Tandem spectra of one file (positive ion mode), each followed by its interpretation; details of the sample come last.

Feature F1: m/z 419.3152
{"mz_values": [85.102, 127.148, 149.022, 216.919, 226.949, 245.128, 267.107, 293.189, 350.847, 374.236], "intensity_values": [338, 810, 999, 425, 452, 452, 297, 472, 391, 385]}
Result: Likely formula C26H42O4 ([M+H]+, ion C26H43O4+). Much of the strong signal is not assigned to this ion. Observed at 9.1 min.

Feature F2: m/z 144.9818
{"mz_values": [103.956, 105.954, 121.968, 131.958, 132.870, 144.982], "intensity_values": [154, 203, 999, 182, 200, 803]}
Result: Ion formula probably C5H2N2NaS+. This scan alone may not settle the call. Much of the strong signal is not assigned to this ion. Observed at 9.4 min.

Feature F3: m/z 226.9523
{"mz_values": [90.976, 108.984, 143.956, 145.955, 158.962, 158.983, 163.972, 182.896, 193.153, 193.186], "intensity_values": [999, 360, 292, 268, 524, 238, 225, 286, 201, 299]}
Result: Likely inorganic or metal-containing ion. This scan alone may not settle the call. Observed at 8.9 min.

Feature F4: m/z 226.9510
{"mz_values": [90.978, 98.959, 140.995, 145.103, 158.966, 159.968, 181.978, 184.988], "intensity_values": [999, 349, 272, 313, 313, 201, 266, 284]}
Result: Likely inorganic or metal-containing ion. This scan alone may not settle the call. Observed at 8.8 min.

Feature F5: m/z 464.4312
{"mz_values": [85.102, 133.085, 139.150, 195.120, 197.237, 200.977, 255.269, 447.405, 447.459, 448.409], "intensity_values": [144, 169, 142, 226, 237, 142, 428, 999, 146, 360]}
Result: Ion formula probably C26H58NO5+. This scan alone may not settle the call. Much of the strong signal is not assigned to this ion. Observed at 8.9 min.

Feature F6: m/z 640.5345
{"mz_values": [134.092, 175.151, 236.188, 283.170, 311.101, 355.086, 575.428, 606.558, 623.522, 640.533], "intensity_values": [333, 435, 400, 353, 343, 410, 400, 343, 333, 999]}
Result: Ion formula probably C34H74NO9+. This scan alone may not settle the call. Much of the strong signal is not assigned to this ion. Observed at 8.8 min.

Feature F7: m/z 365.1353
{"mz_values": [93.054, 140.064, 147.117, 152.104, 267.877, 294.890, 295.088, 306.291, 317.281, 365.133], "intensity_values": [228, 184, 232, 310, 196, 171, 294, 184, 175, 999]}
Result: Fragments with one fitting formula: 147.117 C11H15+, 93.054 C3H9O3+. Observed at 8.5 min.

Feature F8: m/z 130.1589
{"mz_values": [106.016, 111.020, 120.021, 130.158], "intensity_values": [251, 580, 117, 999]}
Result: Ion formula probably C8H20N+. Observed at 9.0 min.

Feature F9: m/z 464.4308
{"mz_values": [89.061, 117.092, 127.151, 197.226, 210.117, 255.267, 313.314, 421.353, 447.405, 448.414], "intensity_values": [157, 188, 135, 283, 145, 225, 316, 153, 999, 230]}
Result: Ion formula probably C26H58NO5+. This scan alone may not settle the call. Observed at 8.9 min.

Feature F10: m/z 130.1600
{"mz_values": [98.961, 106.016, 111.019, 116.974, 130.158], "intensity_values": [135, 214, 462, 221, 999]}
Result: Ion formula C8H20N+; adduct and structure open. This scan alone may not settle the call. Much of the strong signal is not assigned to this ion. Observed at 9.2 min.

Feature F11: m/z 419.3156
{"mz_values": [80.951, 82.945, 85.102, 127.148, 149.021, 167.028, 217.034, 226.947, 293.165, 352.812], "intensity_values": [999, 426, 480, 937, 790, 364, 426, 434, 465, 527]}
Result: Ion formula probably C26H43O4+. Much of the strong signal is not assigned to this ion. Observed at 9.1 min.

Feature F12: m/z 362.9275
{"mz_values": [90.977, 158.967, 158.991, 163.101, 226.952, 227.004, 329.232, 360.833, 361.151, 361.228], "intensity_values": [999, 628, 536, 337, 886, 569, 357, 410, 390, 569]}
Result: Likely inorganic or metal-containing ion. This scan alone may not settle the call. Observed at 9.7 min.

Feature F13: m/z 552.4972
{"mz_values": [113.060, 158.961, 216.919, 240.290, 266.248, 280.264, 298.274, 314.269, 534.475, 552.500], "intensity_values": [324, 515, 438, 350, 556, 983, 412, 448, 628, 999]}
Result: Ion formula probably C34H66NO4+. Much of the strong signal is not assigned to this ion. Observed at 9.0 min.

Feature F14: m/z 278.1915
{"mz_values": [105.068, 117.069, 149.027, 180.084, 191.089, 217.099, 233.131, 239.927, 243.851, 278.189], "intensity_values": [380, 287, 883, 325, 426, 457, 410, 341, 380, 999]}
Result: Ion formula probably C20H24N+. This scan alone may not settle the call. Observed at 9.2 min.

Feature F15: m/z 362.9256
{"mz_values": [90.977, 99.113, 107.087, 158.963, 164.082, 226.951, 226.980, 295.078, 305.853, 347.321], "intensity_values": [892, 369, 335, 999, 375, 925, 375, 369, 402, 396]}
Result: Likely inorganic or metal-containing ion. This scan alone may not settle the call. Observed at 9.6 min.

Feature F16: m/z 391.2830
{"mz_values": [78.104, 113.135, 117.097, 149.022, 150.030, 153.020, 167.033, 168.037, 279.155, 279.888], "intensity_values": [101, 112, 94, 999, 89, 91, 217, 89, 126, 105], "ion": ["", "", "", "C8H5O3+", "", "", "C8H7O4+", "", "", ""]}
Result: Likely formula C24H38O4 ([M+H]+, ion C24H39O4+). Likely class: Benzene and substituted derivatives. Observed at 8.7 min.

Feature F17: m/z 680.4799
{"mz_values": [327.076, 383.139, 439.203, 495.261, 551.330, 552.325, 607.385, 663.452, 664.459, 680.488], "intensity_values": [579, 438, 425, 610, 518, 241, 418, 999, 241, 215], "ion": ["C18H16O4P+", "C22H24O4P+", "C26H32O4P+", "C30H40O4P+", "C34H48O4P+", "C33H47NO4P+", "", "C42H64O4P+ (NH3 lost)", "", ""]}
Result: Ion formula probably C42H67NO4P+. Likely class: Organic phosphoric acids and derivatives. Observed at 9.0 min.

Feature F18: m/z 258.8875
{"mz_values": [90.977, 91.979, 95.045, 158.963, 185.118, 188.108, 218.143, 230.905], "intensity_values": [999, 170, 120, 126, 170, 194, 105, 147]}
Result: Likely inorganic or metal-containing ion. This scan alone may not settle the call. Observed at 9.6 min.

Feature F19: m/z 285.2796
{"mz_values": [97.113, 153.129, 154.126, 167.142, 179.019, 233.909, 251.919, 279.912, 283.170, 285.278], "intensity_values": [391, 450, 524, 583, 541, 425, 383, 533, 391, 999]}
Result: Ion formula probably C18H37O2+. This scan alone may not settle the call. Much of the strong signal is not assigned to this ion. Observed at 8.5 min.

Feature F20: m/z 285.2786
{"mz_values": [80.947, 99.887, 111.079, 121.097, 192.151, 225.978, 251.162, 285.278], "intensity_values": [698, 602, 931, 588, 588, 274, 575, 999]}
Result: Ion formula probably C18H37O2+. Observed at 8.4 min.

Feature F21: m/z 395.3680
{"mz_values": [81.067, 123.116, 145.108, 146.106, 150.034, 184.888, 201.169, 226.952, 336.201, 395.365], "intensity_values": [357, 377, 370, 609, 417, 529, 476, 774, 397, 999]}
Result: Ion formula probably C29H47+. This scan alone may not settle the call. Much of the strong signal is not assigned to this ion. Observed at 8.8 min.

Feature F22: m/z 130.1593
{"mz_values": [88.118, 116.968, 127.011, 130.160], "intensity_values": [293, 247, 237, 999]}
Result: Ion formula probably C8H20N+. Observed at 9.6 min.

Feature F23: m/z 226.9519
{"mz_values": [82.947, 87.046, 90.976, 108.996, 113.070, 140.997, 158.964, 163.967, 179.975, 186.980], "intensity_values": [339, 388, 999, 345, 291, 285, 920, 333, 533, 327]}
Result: Likely inorganic or metal-containing ion. This scan alone may not settle the call. Observed at 9.1 min.

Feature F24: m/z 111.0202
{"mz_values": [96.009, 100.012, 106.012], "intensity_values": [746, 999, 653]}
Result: Ion formula probably C2H8O3P+. This scan alone may not settle the call. Much of the strong signal is not assigned to this ion. Observed at 8.7 min.

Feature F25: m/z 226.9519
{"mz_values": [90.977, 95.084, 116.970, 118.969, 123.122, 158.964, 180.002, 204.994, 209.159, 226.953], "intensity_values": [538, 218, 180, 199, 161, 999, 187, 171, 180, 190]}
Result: Reads as salt cluster ion (C3H3O6Na4+). This scan alone may not settle the call. Observed at 9.4 min.

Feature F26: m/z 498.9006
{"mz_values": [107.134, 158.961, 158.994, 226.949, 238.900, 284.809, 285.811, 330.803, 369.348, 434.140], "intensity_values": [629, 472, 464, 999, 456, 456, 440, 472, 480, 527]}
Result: Likely inorganic or metal-containing ion. This scan alone may not settle the call. Observed at 9.7 min.

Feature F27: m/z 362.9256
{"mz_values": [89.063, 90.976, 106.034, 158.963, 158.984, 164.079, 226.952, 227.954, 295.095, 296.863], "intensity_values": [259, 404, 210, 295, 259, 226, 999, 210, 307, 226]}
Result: Likely inorganic or metal-containing ion. This scan alone may not settle the call. Observed at 9.7 min.

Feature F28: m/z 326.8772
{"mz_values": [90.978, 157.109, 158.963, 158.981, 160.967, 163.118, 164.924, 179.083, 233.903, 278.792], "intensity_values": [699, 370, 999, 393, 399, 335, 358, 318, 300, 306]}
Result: Likely inorganic or metal-containing ion. This scan alone may not settle the call. Observed at 9.7 min.

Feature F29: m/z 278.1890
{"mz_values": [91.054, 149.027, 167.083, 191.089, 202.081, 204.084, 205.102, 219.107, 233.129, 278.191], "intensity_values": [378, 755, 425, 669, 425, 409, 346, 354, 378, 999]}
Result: Ion formula C20H24N+; adduct and structure open. This scan alone may not settle the call. Much of the strong signal is not assigned to this ion. Observed at 9.4 min.

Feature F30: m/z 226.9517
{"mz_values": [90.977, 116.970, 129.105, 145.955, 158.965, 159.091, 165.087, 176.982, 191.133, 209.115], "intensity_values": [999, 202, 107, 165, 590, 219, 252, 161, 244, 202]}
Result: Likely inorganic or metal-containing ion. This scan alone may not settle the call. Observed at 9.1 min.

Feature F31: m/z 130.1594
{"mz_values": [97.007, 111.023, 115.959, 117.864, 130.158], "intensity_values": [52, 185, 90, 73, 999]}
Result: Ion formula probably C8H20N+. This scan alone may not settle the call. Observed at 9.4 min.

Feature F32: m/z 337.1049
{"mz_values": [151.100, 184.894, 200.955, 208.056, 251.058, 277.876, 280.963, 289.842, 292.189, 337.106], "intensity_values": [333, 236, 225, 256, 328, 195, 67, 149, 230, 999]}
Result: Ranked ion formulas (unconfirmed): C15H17N2O7+, score 0.11. Observed at 9.0 min.

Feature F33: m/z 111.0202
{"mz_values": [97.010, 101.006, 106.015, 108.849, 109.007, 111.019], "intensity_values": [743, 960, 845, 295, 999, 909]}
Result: Ion formula probably C2H8O3P+. This scan alone may not settle the call. Much of the strong signal is not assigned to this ion. Observed at 8.6 min.

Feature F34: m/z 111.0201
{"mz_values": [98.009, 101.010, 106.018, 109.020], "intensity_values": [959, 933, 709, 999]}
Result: Ion formula probably C2H8O3P+. This scan alone may not settle the call. Much of the strong signal is not assigned to this ion. Observed at 8.7 min.

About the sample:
Sample origin: Homo sapiens
MS platform: maXis
Study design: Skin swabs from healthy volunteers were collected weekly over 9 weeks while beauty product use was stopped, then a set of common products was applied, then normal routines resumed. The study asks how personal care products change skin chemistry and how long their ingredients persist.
Time: week 8
Treatment: personal products resumed
Material: skin swab, Foot
Clinical group: healthy
Method: C18 positive ESI, maXis Q-TOF
Study: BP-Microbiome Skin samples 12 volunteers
